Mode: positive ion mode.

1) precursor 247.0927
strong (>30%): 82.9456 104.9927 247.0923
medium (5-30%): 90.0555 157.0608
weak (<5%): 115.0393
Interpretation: Unknown. tR 10 s.

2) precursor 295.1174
strong (>30%): 133.0651 [C9H9O+ (loss of C6H10O5)]
medium (5-30%): 73.0761 128.1631 246.1314 280.8043
Interpretation: Ion formula probably C15H19O6+. This scan alone may not settle the call. Estimated probability 0.90. tR 51 s.

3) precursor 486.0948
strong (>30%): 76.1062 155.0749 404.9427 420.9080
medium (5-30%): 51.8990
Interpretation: Reads as inorganic or metal-containing ion. Estimated probability 0.65. tR 58 s.

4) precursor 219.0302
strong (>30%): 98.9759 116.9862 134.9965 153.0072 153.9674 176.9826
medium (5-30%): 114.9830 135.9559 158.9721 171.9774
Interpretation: Reads as inorganic or metal-containing ion. Estimated probability 0.80. The spectrum may be mixed. tR 79 s.

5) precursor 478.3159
strong (>30%): 135.0811 [C9H11O+] 209.1176 [C12H17O3+] 251.1644 [C15H23O3+]
medium (5-30%): 63.0810 260.8928 284.1040 362.0043 364.7822
Interpretation: Tentatively CC(C)OCC(O)COc1ccc(C(C)(C)c2ccc(OCC(O)COC(C)C)cc2)cc1 (C27H40O6, [M+NH4]+). Likely class: Benzene and substituted derivatives. Estimated probability 0.57. tR 86 s.
Possible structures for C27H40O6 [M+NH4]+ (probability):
- CC(C)OCC(O)COc1ccc(C(C)(C)c2ccc(OCC(O)COC(C)C)cc2)cc1: 0.57
- none of these: 0.43

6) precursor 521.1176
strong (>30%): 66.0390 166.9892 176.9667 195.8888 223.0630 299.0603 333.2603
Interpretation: Reads as siloxane background ion. This scan alone may not settle the call. Estimated probability 0.93. tR 90 s.

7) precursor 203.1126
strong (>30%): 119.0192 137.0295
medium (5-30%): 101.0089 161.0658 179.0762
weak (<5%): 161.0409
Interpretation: Reads as magnesium adduct ion (MgC8H19O4+). Estimated probability 0.80. tR 143 s.

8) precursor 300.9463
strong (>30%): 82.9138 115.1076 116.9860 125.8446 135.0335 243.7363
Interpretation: Reads as inorganic or metal-containing ion. Estimated probability 0.65. The spectrum may be mixed. tR 284 s.

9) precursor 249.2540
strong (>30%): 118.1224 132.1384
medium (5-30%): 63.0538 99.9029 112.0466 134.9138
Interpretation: No confident match or formula. tR 287 s.

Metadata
Organism or sample type: Homo sapiens
Acquired on: Thermo Scientific Q Exactive Orbitrap
Sample metadata: time: run-in start (before transplantation); treatment: intracerebroventricular transplantation of allogeneic neural stem cells; clinical group: secondary progressive multiple sclerosis; method: lipidomics positive mode; material: cerebrospinal fluid; time group: START
Title: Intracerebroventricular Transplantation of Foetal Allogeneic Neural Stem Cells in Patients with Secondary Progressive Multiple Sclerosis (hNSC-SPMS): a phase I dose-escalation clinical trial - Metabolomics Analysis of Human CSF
